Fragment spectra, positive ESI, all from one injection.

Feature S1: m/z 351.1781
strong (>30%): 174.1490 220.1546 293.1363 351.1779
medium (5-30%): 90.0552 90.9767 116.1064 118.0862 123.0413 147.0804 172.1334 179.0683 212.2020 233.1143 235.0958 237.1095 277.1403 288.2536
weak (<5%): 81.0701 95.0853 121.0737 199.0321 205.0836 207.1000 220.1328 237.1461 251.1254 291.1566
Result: Tentative composition C17H28NaO6+. This scan alone may not settle the call. Some main peaks are unassigned, so the spectrum may be mixed. Retention 7.4 min.

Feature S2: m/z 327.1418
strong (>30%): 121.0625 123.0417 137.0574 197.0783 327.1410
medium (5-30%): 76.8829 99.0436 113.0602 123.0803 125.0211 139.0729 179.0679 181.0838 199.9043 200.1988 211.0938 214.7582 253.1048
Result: C14H24NaO7+; most likely C14H24O7 as [M+Na]+. No structure assigned. Retention 7.1 min.

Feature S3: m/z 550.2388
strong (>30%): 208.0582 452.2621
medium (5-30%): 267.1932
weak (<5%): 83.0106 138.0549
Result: C22H42NNaO11P+; most likely C22H42NO11P as [M+Na]+. No structure assigned. Another ion of the same compound would help confirm this. Retention 7.4 min.

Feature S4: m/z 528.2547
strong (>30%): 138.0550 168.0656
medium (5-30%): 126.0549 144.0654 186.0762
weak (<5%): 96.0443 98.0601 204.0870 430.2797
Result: Tentative composition C22H43NO11P+. Another ion of the same compound would help confirm this. Retention 7.4 min.

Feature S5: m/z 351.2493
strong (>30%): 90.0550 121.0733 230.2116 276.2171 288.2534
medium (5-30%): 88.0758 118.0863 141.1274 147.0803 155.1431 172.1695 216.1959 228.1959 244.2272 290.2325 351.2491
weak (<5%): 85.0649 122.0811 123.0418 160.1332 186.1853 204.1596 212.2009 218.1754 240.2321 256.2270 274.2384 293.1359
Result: Tentative composition C16H35N2O6+. This scan alone may not settle the call. Retention 7.0 min.

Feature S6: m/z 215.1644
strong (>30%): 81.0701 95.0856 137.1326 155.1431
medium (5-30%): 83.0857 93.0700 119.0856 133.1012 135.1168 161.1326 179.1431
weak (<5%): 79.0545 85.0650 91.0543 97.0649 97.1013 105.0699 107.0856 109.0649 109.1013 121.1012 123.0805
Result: C12H23O3+; most likely C12H22O3 as [M+H]+. No structure assigned. Retention 7.2 min.

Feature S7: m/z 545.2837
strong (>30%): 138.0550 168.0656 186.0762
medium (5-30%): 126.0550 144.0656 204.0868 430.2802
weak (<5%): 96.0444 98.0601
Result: C22H46N2O11P+; most likely C22H42NO11P as [M+NH4]+. No structure assigned. Retention 7.3 min.
Chance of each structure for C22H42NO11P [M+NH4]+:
- CCCCCCCCCCCC(O)CC(=O)OC1C(O)C(CO)OC(OP(=O)(O)O)C1NC(C)=O 0.28
- none of these 0.72

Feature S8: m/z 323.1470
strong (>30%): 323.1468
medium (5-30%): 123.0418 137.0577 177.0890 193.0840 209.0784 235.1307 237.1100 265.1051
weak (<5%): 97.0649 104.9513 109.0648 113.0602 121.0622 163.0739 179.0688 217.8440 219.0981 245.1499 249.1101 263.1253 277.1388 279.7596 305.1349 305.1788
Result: C15H24NaO6+; most likely C15H24O6 as [M+Na]+. No structure assigned. Retention 7.1 min.

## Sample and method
Organism: Escherichia coli
MS platform: Q Exactive
Preparation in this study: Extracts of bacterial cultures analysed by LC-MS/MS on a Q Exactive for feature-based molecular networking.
Strain: Nissle
Title: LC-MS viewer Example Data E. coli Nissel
